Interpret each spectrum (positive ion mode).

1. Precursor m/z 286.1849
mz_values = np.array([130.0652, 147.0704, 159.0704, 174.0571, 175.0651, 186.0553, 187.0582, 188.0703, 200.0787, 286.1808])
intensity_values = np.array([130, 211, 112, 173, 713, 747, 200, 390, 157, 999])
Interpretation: Likely formula C18H23NO2 ([M+H]+, ion C18H24NO2+). RT 5.5 min.

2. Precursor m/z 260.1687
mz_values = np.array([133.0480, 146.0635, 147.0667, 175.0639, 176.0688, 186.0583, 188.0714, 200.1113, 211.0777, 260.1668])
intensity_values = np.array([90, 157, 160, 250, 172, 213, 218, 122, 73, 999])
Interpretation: Reads as calcium adduct ion (CaC15H26N+). A better scan would help confirm this. Confidence 0.67. RT 5.5 min.

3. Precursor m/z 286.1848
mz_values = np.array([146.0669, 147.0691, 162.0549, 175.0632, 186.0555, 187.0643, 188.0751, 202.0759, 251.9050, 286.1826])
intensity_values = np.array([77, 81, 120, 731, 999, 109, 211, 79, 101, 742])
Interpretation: Reads as calcium adduct ion (CaC15H29NNa+). A better scan would help confirm this. Confidence 0.77. RT 5.6 min.

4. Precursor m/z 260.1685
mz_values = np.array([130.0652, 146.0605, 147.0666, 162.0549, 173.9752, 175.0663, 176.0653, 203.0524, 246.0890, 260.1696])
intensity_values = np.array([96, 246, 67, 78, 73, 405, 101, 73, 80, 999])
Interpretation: Reads as calcium adduct ion (CaC15H26N+). A better scan would help confirm this. Confidence 0.69. RT 5.6 min.

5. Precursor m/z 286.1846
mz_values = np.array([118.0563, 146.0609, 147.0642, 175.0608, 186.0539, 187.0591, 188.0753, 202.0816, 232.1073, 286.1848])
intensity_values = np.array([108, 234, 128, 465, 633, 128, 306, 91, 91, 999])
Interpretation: Reads as calcium adduct ion (CaC15H29NNa+). Confidence 0.79. RT 5.6 min.

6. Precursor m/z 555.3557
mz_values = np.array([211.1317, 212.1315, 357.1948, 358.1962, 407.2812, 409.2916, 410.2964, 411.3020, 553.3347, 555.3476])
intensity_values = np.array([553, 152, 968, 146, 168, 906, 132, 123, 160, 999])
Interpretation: Likely formula C28H52O9 ([M+Na]+, ion C28H52NaO9+). A better scan would help confirm this. Confidence 0.71. RT 5.7 min.
Structure candidates for C28H52O9 [M+Na]+, most likely first: CCCCCCCCCC(CC(=O)O)OC(=O)CC(CCCCCCC)OC1OC(C)C(O)C(O)C1O, p=26% | CCCCCCCCCC(CC(=O)OC(CCCCCCC)CC(=O)O)OC1OC(C)C(O)C(O)C1O, p=9% | other, p=65%
Assigned peaks: 357.1948 C18H29O7+ | 407.2812 C22H40NaO5+ | 409.2916 C22H42NaO5+ | 555.3476 C28H52NaO9+ precursor

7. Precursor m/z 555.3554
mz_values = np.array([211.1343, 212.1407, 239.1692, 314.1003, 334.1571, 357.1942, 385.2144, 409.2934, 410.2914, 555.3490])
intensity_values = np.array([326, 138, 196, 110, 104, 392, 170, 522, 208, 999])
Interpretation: [M+Na]+ of C28H52O9; a weak lead is CCCCCCCCCC(CC(=O)O)OC(=O)CC(CCCCCCC)OC1OC(C)C(O)C(O)C1O or something close to it. A better scan would help confirm this. Confidence 0.51. RT 5.7 min.
Structure candidates for C28H52O9 [M+Na]+, most likely first: CCCCCCCCCC(CC(=O)O)OC(=O)CC(CCCCCCC)OC1OC(C)C(O)C(O)C1O, p=34% | CCCCCCCCCC(CC(=O)OC(CCCCCCC)CC(=O)O)OC1OC(C)C(O)C(O)C1O, p=11% | other, p=55%
Assigned peaks: 211.1343 C12H19O3+ | 357.1942 C18H29O7+ | 409.2934 C22H42NaO5+ | 555.3490 C28H52NaO9+ precursor

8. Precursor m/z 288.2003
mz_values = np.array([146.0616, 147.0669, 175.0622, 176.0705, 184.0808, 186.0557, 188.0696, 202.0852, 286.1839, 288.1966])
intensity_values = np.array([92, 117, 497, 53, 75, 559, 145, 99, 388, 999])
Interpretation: Reads as calcium adduct ion (CaC17H30N+). Confidence 0.56. RT 5.7 min.

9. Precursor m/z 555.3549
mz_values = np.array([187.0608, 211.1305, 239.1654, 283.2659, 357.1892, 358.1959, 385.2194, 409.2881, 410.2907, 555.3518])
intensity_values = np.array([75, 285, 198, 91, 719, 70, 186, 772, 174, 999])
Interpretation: [M+Na]+ of C28H52O9; a weak lead is CCCCCCCCCC(CC(=O)O)OC(=O)CC(CCCCCCC)OC1OC(C)C(O)C(O)C1O or something close to it. Confidence 0.51. RT 5.7 min.
Structure candidates for C28H52O9 [M+Na]+, most likely first: CCCCCCCCCC(CC(=O)O)OC(=O)CC(CCCCCCC)OC1OC(C)C(O)C(O)C1O, p=41% | CCCCCCCCCC(CC(=O)OC(CCCCCCC)CC(=O)O)OC1OC(C)C(O)C(O)C1O, p=14% | other, p=45%
Assigned peaks: 187.0608 C8H11O5+ | 239.1654 C14H23O3+ | 283.2659 C18H35O2+ | 409.2881 C22H42NaO5+ | 555.3518 C28H52NaO9+ precursor

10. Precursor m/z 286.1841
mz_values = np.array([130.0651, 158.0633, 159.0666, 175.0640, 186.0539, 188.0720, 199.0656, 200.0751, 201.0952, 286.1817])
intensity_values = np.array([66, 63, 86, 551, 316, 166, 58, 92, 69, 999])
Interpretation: Likely formula C18H23NO2 ([M+H]+, ion C18H24NO2+). A better scan would help confirm this. Confidence 0.71. RT 5.8 min.
Structure candidates for C18H23NO2 [M+H]+, most likely first: 1-hydroxy-2-(non-1-en-1-yl)quinolin-4-one, CCCCCCCC=Cc1cc(=O)c2ccccc2n1O, p=27% | CCCCCCCC=Cc1[nH]c2ccccc2c(=O)c1O (in silico), p=5% | other, p=68%
Assigned peaks: 130.0651 C9H8N+ | 186.0539 C11H8NO2+ | 188.0720 C11H10NO2+ (loss of C7H14) | 286.1817 C18H24NO2+ precursor

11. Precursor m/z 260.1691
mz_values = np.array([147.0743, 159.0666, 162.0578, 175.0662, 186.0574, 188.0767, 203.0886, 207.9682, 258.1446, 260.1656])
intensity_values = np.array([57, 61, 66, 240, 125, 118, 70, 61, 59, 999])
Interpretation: Reads as calcium adduct ion (CaC15H26N+). A better scan would help confirm this. Confidence 0.70. RT 5.8 min.

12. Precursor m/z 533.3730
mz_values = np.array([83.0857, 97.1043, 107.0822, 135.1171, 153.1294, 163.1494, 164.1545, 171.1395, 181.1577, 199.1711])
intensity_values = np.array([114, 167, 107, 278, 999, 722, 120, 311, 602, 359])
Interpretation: The ion is C28H53O9+. Class: Fatty Acyls. Confidence 0.98. RT 5.9 min.
Assigned peaks: 83.0857 C6H11+ | 135.1171 C10H15+ | 163.1494 C12H19+ | 171.1395 C10H19O2+ | 181.1577 C12H21O+ | 199.1711 C12H23O2+

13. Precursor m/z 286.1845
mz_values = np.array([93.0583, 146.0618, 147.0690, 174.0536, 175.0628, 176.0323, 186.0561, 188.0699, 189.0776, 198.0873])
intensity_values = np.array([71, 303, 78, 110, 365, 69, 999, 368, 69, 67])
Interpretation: Reads as calcium adduct ion (CaC17H28N+). Confidence 0.81. RT 5.9 min.

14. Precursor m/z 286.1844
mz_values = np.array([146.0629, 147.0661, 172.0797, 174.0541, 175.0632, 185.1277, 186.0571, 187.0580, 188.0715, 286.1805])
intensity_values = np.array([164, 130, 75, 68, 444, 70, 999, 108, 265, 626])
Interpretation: Reads as calcium adduct ion (CaC17H28N+). Confidence 0.81. RT 5.9 min.

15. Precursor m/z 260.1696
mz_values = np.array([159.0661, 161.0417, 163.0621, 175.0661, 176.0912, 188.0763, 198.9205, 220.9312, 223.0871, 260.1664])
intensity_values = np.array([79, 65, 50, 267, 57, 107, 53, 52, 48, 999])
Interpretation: Reads as calcium adduct ion (CaC15H26N+). A better scan would help confirm this. Confidence 0.64. RT 5.9 min.

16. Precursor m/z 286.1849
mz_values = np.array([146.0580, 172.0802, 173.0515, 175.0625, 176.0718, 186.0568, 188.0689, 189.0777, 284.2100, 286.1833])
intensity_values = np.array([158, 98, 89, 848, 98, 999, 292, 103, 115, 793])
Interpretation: Reads as calcium adduct ion (CaC15H29NNa+). Confidence 0.79. RT 6.0 min.

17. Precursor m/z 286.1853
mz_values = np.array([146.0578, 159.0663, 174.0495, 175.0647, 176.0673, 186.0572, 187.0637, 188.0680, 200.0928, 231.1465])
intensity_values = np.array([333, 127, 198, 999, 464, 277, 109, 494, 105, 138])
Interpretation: Reads as calcium adduct ion (CaC15H29NNa+). A better scan would help confirm this. Confidence 0.77. RT 6.1 min.

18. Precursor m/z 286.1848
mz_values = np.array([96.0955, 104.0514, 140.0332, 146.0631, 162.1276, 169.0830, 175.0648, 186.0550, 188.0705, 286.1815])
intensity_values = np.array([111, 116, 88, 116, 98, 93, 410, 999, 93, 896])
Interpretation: Reads as calcium adduct ion (CaC15H29NNa+). Confidence 0.79. RT 6.1 min.

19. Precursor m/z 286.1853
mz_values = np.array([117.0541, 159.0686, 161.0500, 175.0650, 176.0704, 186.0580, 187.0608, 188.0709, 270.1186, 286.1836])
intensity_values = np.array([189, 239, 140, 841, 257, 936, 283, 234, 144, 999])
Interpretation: Reads as calcium adduct ion (CaC15H29NNa+). A better scan would help confirm this. Confidence 0.69. RT 6.2 min.

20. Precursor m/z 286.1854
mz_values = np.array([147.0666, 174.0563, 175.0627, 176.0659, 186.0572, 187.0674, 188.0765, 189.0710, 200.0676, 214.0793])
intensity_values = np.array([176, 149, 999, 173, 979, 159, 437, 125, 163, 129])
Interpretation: Likely formula C18H23NO2 ([M+H]+, ion C18H24NO2+). Some main peaks are unassigned, so the spectrum may be mixed. RT 6.3 min.

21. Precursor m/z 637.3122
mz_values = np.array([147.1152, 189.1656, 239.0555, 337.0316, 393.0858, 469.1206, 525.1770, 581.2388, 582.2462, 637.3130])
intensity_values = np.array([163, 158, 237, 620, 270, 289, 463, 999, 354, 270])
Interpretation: Tentatively CC(C)(C)c1ccc(OP2(=O)OCC3(CO2)COP(=O)(Oc2ccc(C(C)(C)C)cc2C(C)(C)C)OC3)c(C(C)(C)C)c1 (C33H50O8P2, [M+H]+). A better scan would help confirm this. Confidence 0.54. RT 6.3 min.
Structure candidates for C33H50O8P2 [M+H]+, most likely first: CC(C)(C)c1ccc(OP2(=O)OCC3(CO2)COP(=O)(Oc2ccc(C(C)(C)C)cc2C(C)(C)C)OC3)c(C(C)(C)C)c1, p=54% | other, p=46%
Assigned peaks: 147.1152 C11H15+ | 189.1656 C14H21+ | 393.0858 C15H23O8P2+ | 469.1206 C21H27O8P2+ | 525.1770 C25H35O8P2+ | 581.2388 C29H43O8P2+ (loss of C4H8)

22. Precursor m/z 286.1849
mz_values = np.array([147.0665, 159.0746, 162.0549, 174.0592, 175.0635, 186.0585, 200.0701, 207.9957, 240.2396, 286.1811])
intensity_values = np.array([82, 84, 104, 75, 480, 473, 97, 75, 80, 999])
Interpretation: Reads as calcium adduct ion (CaC15H29NNa+). A better scan would help confirm this. Confidence 0.65. RT 6.3 min.

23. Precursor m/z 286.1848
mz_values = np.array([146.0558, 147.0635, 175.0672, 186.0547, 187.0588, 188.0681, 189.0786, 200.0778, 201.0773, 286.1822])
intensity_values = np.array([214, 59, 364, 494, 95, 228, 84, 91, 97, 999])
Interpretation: Reads as calcium adduct ion (CaC17H28N+). Confidence 0.81. RT 6.4 min.

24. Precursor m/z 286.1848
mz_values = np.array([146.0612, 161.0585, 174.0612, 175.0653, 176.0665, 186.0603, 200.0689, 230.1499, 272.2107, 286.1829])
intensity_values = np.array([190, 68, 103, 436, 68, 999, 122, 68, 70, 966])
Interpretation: Reads as calcium adduct ion (CaC17H28N+). A better scan would help confirm this. Confidence 0.62. RT 6.4 min.

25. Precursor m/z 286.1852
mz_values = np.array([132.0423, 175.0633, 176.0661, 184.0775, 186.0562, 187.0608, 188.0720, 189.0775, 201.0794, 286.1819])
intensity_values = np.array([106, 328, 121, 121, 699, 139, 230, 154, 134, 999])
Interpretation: Reads as calcium adduct ion (CaC15H29NNa+). A better scan would help confirm this. Confidence 0.66. RT 6.5 min.

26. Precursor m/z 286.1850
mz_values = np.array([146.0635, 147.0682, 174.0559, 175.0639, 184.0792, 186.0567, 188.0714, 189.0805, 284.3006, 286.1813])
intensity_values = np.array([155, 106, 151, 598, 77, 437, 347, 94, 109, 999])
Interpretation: Reads as calcium adduct ion (CaC15H29NNa+). Confidence 0.79. RT 6.6 min.

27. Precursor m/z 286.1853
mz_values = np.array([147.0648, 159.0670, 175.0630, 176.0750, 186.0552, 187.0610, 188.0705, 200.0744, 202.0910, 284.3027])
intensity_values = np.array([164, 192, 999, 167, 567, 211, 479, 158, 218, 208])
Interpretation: Reads as calcium adduct ion (CaC15H29NNa+). A better scan would help confirm this. Confidence 0.75. RT 6.7 min.

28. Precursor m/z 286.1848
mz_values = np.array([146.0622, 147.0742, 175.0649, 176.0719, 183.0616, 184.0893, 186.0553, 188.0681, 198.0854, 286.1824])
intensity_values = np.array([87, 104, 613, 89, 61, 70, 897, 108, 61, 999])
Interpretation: Reads as calcium adduct ion (CaC17H28N+). Confidence 0.73. RT 6.8 min.

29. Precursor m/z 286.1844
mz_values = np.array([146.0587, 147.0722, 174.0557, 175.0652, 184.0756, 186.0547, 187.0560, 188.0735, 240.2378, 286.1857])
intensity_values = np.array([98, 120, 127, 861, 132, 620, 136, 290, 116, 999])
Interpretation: Reads as calcium adduct ion (CaC17H28N+). Confidence 0.60. RT 6.8 min.

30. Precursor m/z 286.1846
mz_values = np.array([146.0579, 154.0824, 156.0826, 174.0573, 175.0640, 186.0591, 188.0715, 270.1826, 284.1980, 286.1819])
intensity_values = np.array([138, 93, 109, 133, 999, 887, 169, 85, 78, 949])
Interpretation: Reads as calcium adduct ion (CaC15H29NNa+). Confidence 0.79. RT 6.9 min.

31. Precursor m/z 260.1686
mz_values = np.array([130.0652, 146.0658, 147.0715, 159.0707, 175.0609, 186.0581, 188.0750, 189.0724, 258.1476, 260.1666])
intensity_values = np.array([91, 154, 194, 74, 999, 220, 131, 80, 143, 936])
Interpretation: Reads as calcium adduct ion (CaC15H26N+). A better scan would help confirm this. Confidence 0.68. RT 6.9 min.

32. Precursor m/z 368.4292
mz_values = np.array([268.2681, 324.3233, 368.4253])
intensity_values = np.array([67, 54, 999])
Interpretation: Tentative composition C25H54N+. A better scan would help confirm this. RT 6.9 min.

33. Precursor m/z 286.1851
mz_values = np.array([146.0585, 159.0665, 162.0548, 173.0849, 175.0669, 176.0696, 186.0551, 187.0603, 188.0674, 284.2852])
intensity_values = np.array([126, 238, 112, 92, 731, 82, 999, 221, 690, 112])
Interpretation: Reads as calcium adduct ion (CaC15H29NNa+). Confidence 0.79. RT 7.0 min.

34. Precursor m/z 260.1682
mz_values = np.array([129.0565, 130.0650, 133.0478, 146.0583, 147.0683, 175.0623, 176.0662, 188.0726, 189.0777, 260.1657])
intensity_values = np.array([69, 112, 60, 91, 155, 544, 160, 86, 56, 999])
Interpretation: Likely formula C16H21NO2 ([M+H]+, ion C16H22NO2+). Confidence 0.75. RT 7.0 min.
Structure candidates for C16H21NO2 [M+H]+, most likely first: 2-heptyl-3-hydroxy-4(1H)-Quinolone, CCCCCCCc1nc2ccccc2c(O)c1O, p=25% | other, p=75%
Assigned peaks: 130.0650 C9H8N+ | 146.0583 C9H8NO+ | 188.0726 C11H10NO2+ (loss of C5H12) | 260.1657 C16H22NO2+ precursor

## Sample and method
Sample origin: Pseudomonas aeruginosa
Acquired on: microTOF LC
This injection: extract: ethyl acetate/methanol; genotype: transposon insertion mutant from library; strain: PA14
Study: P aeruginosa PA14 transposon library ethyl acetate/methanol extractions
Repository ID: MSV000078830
